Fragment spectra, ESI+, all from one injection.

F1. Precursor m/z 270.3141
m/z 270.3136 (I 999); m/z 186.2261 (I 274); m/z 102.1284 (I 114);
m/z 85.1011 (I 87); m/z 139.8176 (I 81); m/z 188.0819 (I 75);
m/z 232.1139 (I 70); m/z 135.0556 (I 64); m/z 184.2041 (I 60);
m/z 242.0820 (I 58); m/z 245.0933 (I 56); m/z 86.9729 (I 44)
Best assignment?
Fragments with one fitting formula: 85.1011 C6H13+. RT = 6.2 min

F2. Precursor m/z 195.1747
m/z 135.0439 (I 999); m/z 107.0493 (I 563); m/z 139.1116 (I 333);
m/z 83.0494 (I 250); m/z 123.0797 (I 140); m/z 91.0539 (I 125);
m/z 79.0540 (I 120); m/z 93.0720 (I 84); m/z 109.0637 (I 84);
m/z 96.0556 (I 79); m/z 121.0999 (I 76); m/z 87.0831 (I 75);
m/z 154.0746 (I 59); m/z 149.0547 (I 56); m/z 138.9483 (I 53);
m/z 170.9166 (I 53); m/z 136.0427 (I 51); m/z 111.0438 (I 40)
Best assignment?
Ion C13H23O+, likely [M+H]+ of C13H22O; structure open. RT = 6.2 min

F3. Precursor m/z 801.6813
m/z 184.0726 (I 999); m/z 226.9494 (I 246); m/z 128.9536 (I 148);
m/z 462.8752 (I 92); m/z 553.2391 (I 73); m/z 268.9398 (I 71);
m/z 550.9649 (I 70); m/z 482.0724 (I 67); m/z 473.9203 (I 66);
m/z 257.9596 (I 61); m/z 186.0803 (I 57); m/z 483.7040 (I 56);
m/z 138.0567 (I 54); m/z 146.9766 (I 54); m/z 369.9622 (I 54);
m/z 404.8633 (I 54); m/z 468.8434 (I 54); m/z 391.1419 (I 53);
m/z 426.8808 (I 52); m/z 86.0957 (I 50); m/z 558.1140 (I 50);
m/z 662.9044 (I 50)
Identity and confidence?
Ion C46H94N2O6P+, likely [M+H]+ of C46H93N2O6P; structure open. Likely class: Sphingolipids. RT = 6.3 min.
Peaks: 184.0726 = C5H15NO4P+; 86.0957 = C5H12N+

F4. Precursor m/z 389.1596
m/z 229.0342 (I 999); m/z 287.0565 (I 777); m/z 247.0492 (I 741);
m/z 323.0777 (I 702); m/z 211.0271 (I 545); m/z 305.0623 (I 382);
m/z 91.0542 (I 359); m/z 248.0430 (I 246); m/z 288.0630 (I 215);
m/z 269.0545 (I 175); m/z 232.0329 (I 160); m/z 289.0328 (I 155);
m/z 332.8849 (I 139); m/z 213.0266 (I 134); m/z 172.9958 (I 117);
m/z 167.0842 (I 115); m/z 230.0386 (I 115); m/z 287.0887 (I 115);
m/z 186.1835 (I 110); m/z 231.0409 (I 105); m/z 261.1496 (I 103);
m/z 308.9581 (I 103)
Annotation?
Fragments with one fitting formula: 91.0542 C7H7+. Possible markers: 91.0542 (benzyl or tropylium). RT = 6.3 min

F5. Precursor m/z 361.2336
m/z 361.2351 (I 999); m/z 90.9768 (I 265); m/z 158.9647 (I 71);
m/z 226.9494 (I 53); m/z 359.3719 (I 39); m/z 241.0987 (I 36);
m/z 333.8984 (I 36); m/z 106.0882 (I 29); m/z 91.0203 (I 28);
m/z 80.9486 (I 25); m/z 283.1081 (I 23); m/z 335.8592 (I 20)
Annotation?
Tentative composition C20H34NaO4+. A better scan would help confirm this. RT = 6.4 min

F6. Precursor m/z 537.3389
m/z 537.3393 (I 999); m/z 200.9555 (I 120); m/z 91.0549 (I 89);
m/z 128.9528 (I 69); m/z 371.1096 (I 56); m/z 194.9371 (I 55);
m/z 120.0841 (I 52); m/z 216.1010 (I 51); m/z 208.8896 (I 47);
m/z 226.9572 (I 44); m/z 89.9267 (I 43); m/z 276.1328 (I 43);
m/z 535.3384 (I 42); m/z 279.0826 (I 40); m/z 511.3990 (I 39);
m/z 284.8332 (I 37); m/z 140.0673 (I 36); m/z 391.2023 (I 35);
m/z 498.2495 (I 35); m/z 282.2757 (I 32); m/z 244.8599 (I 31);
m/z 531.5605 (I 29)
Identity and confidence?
Tentative composition C28H50NaO8+. A better scan would help confirm this. RT = 6.5 min

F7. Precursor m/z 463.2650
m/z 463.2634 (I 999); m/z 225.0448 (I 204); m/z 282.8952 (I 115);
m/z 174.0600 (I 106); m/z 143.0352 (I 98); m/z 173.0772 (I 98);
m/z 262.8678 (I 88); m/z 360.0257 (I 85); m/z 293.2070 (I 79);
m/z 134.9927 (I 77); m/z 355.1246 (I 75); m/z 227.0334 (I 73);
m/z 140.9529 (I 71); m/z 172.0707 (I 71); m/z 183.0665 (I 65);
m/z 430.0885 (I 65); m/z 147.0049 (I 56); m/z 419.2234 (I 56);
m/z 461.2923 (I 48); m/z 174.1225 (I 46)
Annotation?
Tentative composition C24H40NaO7+. A better scan would help confirm this. RT = 6.5 min

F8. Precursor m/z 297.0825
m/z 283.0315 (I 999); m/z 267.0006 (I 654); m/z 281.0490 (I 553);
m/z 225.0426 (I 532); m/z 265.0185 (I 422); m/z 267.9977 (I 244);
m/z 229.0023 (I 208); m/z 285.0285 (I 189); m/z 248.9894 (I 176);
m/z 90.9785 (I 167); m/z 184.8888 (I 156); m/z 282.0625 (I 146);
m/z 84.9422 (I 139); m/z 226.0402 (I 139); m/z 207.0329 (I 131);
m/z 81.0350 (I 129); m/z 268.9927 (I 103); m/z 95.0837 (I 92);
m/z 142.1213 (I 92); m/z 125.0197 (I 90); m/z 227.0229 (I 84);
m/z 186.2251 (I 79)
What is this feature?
Likely siloxane background ion. A better scan would help confirm this. RT = 6.6 min

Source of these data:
Instrument: maXis
Method: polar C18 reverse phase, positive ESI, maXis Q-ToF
Run type: blank
Project: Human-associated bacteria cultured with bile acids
